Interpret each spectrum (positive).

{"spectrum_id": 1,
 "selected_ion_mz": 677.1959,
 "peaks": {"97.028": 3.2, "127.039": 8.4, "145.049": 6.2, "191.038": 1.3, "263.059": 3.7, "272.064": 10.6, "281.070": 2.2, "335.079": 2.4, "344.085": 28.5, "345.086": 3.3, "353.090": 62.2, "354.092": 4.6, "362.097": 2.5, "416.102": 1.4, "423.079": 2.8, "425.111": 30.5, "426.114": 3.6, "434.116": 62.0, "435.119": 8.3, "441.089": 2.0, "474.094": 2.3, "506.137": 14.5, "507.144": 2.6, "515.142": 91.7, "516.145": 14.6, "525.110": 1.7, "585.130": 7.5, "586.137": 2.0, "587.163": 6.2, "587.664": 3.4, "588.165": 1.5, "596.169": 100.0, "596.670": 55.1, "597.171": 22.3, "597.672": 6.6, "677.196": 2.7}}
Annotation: Not annotated. Elutes at 162 s.

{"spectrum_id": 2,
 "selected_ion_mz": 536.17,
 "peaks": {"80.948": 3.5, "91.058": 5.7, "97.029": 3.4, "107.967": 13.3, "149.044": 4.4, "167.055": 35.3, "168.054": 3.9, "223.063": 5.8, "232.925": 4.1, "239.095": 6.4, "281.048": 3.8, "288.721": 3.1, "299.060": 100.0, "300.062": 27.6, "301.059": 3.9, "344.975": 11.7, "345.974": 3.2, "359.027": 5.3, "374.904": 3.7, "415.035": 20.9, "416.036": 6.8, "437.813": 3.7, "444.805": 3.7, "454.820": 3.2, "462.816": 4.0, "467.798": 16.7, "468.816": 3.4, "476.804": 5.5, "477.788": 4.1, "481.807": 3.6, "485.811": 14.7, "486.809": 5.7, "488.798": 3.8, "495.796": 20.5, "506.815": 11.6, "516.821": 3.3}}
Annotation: Reads as siloxane background ion. (p = 0.95). Elutes at 210 s.

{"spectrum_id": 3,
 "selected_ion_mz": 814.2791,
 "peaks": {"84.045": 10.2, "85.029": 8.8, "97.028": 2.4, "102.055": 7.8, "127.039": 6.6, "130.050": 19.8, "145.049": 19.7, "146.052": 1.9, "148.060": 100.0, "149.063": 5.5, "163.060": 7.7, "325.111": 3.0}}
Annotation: By mass alone: 130.050 C5H8NO3+, 102.055 C4H8NO2+, 85.029 C4H5O2+, 84.045 C4H6NO+. Elutes at 164 s.

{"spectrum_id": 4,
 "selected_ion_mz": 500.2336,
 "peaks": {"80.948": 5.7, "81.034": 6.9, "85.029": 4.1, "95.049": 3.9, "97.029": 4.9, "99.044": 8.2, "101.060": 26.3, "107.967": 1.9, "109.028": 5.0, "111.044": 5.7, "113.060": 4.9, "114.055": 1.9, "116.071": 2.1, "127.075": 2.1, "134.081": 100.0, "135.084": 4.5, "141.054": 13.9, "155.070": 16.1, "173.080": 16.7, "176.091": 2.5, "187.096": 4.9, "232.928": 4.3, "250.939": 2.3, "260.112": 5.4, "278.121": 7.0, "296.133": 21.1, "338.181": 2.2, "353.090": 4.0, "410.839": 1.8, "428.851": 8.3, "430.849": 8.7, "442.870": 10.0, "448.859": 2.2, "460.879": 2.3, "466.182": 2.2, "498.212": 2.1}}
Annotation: By mass alone: 134.081 C5H12NO3+, 111.044 C6H7O2+, 101.060 C5H9O2+, 81.034 C5H5O+. Elutes at 187 s.

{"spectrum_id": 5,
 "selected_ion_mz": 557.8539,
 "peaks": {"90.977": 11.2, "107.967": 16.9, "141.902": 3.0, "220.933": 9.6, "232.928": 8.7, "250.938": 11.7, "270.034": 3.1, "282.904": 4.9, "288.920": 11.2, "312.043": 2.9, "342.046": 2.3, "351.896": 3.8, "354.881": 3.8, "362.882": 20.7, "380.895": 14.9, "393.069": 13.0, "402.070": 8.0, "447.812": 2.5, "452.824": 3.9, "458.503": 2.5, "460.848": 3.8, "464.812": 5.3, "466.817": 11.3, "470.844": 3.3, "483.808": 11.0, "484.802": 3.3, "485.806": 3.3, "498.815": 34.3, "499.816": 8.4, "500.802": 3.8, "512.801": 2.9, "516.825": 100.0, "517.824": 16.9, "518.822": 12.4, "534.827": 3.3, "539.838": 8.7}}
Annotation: Reads as inorganic or metal-containing ion. (p = 0.80). Elutes at 159 s.

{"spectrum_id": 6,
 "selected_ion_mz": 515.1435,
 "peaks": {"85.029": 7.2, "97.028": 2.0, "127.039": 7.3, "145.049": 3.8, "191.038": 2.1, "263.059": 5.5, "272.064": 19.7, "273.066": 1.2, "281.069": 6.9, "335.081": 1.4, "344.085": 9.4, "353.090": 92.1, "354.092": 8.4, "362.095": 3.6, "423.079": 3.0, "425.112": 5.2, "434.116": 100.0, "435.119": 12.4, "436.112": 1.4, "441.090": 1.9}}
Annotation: By mass alone: 85.029 C4H5O2+. Elutes at 161 s.

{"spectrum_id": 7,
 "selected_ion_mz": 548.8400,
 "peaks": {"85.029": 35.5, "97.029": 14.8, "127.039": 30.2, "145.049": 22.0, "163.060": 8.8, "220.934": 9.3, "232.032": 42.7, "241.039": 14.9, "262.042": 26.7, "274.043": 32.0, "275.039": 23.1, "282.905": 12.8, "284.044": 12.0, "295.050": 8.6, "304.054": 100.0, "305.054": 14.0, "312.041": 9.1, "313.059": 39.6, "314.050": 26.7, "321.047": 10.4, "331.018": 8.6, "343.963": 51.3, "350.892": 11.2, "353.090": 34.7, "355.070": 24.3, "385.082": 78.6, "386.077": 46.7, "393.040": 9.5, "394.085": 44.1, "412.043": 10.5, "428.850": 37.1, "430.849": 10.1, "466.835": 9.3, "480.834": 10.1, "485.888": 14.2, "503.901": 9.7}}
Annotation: Reads as inorganic or metal-containing ion. This scan alone may not settle the call. (p = 0.78). Elutes at 161 s.

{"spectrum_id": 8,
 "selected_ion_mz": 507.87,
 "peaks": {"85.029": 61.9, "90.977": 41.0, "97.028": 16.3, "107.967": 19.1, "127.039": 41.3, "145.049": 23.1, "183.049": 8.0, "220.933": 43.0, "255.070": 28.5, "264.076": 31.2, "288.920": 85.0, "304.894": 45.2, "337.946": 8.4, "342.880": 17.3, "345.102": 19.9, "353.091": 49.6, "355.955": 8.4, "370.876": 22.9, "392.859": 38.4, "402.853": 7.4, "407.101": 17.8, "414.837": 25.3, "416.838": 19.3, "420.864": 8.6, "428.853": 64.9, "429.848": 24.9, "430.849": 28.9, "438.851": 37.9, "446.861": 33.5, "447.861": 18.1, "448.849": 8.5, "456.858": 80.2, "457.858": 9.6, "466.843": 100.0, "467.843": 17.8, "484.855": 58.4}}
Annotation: Reads as inorganic or metal-containing ion. (p = 0.80). Elutes at 160 s.

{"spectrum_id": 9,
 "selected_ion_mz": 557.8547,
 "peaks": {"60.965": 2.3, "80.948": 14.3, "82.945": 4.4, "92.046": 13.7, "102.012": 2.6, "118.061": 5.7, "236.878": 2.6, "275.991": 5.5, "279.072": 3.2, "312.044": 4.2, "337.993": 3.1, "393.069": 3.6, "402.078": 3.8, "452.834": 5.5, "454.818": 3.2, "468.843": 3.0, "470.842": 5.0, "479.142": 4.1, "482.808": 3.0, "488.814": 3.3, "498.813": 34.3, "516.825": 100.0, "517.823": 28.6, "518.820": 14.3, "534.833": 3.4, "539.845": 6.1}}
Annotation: Reads as inorganic or metal-containing ion. (p = 0.80). Elutes at 189 s.

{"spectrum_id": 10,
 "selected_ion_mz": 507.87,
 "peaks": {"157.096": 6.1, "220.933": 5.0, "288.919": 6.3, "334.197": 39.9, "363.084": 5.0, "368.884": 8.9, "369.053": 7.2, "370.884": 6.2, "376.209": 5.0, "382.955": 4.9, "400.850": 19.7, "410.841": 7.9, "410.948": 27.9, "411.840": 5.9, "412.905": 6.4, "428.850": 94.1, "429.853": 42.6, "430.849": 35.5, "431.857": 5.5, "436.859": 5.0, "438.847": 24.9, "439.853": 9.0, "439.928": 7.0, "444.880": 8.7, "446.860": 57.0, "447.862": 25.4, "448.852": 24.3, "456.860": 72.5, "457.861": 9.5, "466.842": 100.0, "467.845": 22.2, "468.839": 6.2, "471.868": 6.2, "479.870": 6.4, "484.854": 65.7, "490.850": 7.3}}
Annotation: Reads as inorganic or metal-containing ion. (p = 0.80). Elutes at 225 s.

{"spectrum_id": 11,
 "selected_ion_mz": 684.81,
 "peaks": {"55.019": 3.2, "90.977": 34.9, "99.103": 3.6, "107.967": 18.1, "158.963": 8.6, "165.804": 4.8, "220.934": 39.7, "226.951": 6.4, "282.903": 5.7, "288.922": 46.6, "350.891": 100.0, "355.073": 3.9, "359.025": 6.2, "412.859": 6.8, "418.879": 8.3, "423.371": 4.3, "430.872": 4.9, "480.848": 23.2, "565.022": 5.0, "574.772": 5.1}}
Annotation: Reads as inorganic or metal-containing ion. (p = 0.80). Elutes at 157 s.

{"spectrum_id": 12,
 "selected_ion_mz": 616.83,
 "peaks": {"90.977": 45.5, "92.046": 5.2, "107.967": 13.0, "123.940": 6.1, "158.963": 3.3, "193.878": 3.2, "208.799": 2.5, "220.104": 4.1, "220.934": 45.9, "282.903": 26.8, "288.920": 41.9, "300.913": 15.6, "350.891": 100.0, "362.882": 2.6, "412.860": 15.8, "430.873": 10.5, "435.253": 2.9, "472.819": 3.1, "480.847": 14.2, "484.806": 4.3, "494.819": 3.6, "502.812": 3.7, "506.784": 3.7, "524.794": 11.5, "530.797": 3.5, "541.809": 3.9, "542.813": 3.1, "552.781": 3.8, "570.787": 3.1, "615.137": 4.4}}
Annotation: Reads as inorganic or metal-containing ion. (p = 0.80). Elutes at 156 s.

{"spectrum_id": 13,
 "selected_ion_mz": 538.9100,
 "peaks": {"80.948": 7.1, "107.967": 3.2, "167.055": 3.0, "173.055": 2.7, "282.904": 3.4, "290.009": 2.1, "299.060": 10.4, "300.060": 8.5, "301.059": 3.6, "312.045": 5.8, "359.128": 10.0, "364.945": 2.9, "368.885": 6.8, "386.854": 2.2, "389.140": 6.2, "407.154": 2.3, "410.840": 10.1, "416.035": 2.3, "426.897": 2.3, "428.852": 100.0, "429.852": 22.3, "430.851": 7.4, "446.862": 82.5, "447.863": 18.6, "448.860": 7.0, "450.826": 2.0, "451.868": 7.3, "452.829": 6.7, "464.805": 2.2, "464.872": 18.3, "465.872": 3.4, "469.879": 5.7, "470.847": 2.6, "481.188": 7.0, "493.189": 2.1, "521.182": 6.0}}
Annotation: Reads as inorganic or metal-containing ion. (p = 0.80). Elutes at 187 s.

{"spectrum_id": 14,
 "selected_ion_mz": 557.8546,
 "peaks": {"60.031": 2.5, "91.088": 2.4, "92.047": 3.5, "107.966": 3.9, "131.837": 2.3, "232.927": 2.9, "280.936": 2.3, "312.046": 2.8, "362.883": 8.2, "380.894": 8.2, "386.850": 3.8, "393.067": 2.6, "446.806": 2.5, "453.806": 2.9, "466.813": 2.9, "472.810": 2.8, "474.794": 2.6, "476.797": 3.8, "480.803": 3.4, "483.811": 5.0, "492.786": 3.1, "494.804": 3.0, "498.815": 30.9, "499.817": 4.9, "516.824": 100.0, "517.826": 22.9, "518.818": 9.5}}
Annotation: Reads as inorganic or metal-containing ion. (p = 0.80). Elutes at 212 s.

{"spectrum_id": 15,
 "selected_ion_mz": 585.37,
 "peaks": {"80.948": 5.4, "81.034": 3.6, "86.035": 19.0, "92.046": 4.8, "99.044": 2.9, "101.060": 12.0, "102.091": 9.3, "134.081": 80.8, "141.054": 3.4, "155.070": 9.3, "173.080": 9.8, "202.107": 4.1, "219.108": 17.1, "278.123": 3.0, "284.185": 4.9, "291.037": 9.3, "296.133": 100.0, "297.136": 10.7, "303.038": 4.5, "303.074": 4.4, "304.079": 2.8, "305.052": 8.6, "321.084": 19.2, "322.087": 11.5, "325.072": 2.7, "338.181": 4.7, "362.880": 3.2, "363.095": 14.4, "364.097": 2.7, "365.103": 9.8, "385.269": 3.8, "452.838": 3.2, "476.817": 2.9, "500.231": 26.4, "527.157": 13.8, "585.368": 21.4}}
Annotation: By mass alone: 134.081 C5H12NO3+, 102.091 C5H12NO+. Elutes at 186 s.

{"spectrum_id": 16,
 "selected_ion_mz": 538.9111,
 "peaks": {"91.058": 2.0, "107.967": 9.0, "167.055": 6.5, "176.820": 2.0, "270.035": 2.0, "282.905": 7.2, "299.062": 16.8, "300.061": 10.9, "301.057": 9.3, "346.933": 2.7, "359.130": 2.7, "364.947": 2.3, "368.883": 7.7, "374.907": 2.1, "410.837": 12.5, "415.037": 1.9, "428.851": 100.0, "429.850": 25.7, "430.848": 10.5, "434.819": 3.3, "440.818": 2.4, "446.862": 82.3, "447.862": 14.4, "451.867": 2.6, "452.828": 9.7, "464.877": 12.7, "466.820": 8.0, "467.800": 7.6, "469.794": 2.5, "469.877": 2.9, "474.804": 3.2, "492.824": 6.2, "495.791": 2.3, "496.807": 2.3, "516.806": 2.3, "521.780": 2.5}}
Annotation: Reads as inorganic or metal-containing ion. (p = 0.80). Elutes at 215 s.

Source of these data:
Sample origin: Nostoc punctiforme
MS platform: Q Exactive
Study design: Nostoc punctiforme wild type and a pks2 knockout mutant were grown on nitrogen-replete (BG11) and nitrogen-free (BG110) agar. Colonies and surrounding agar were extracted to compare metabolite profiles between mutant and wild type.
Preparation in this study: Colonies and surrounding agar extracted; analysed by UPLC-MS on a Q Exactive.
Strain: ATCC 29133 (PCC 73102)
Genotype: wild type
Extract: colony and surrounding agar
Title: Nostoc punctiforme ATCC 29133
